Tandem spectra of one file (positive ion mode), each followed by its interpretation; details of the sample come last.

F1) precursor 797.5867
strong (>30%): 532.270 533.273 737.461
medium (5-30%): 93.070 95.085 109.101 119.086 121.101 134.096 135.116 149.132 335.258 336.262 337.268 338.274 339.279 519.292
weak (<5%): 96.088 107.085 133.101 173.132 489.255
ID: Fragments with one fitting formula: 149.132 C11H17+, 135.116 C10H15+, 134.096 C9H12N+, 121.101 C9H13+, 119.086 C9H11+, 109.101 C8H13+, 95.085 C7H11+, 93.070 C7H9+. Retention 17.9 min.

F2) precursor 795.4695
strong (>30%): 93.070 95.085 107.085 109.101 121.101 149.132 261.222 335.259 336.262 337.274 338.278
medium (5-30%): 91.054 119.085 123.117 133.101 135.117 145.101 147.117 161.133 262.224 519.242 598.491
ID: Fragments with one fitting formula: 161.133 C12H17+, 149.132 C11H17+, 147.117 C11H15+, 145.101 C11H13+, 135.117 C10H15+, 133.101 C10H13+, 123.117 C9H15+, 121.101 C9H13+, 119.085 C9H11+, 109.101 C8H13+, 107.085 C8H11+, 95.085 C7H11+, 93.070 C7H9+, 91.054 C7H7+. Often a marker: 91.054 (benzyl or tropylium); isomers are possible. Retention 17.9 min.

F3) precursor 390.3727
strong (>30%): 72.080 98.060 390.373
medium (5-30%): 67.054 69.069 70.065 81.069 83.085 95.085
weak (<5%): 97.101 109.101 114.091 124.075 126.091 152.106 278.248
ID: C26H48NO+; most likely C26H47NO as [M+H]+. No structure assigned. Likely class: Pyrrolidines. Retention 18.0 min.
Peak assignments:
- 67.054 C5H7+
- 69.069 C5H9+
- 70.065 C4H8N+
- 72.080 C4H10N+
- 81.069 C6H9+
- 83.085 C6H11+
- 95.085 C7H11+
- 97.101 C7H13+
- 98.060 C5H8NO+
- 109.101 C8H13+
- 114.091 C6H12NO+
- 124.075 C7H10NO+
- 126.091 C7H12NO+
- 152.106 C9H14NO+
- 278.248 C18H32NO+ (C8H16 lost)
- 390.373 C26H48NO+ (precursor)

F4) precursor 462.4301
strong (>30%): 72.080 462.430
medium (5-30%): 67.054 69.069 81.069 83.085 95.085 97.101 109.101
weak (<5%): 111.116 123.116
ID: A weak lead: FA 26:2;O amide of pyrrolidine, C30H55NO2, [M+H]+. Retention 18.0 min.
Peak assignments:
- 67.054 C5H7+
- 69.069 C5H9+
- 72.080 C4H10N+
- 81.069 C6H9+
- 83.085 C6H11+
- 95.085 C7H11+
- 97.101 C7H13+
- 109.101 C8H13+
- 111.116 C8H15+
- 123.116 C9H15+
- 462.430 C30H56NO2+ (precursor)

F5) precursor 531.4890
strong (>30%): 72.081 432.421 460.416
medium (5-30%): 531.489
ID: Best ion formula, uncertain: C34H63N2O2+. Retention 18.0 min.

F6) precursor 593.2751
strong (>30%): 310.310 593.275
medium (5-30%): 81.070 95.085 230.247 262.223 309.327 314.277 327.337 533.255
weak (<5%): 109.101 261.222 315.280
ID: Fragments with one fitting formula: 95.085 C7H11+, 81.070 C6H9+. Retention 18.1 min.

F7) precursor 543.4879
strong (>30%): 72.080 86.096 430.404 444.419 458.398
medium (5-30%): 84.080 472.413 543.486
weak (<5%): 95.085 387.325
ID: C35H63N2O2+; most likely C35H62N2O2 as [M+H]+. No structure assigned. Retention 18.1 min.
Peak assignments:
- 72.080 C4H10N+
- 84.080 C5H10N+
- 86.096 C5H12N+
- 95.085 C7H11+
- 387.325 C26H43O2+ (C9H20N2 lost)
- 430.404 C29H52NO+ (C6H11NO lost)
- 444.419 C30H54NO+ (C5H9NO lost)
- 458.398 C30H52NO2+ (C5H11N lost)
- 472.413 C31H54NO2+ (C4H9N lost)
- 543.486 C35H63N2O2+ (precursor)

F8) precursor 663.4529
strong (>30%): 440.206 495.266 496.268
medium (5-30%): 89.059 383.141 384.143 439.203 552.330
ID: [M+H]+ of C42H63O4P; best candidate, uncertain: Tris(2,4-di-tert-butylphenyl)phosphate, CC(C)(C)c1ccc(OP(=O)(Oc2ccc(C(C)(C)C)cc2C(C)(C)C)Oc2ccc(C(C)(C)C)cc2C(C)(C)C)c(C(C)(C)C)c1. Much of the strong signal is not assigned to this ion. Retention 18.1 min.

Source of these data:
Species: Piper
Mass spectrometer: Orbitrap ID-X
Preparation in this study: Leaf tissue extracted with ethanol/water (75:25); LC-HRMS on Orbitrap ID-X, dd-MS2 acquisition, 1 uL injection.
Material: leaf
Extract: ethanol/water 75:25
Method: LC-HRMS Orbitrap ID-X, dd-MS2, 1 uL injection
Data set: Piper Plants LC-HRMS Screening
